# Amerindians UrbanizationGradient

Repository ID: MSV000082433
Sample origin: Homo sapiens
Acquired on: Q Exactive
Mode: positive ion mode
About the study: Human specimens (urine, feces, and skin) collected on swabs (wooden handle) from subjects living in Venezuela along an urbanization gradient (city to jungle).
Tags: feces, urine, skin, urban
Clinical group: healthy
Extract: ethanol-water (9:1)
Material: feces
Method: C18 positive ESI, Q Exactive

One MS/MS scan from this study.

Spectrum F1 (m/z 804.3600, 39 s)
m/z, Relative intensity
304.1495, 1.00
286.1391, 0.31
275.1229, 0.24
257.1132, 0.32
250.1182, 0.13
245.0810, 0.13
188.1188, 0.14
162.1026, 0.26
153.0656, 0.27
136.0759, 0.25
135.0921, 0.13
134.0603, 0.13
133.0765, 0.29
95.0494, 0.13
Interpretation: No confident formula. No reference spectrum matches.
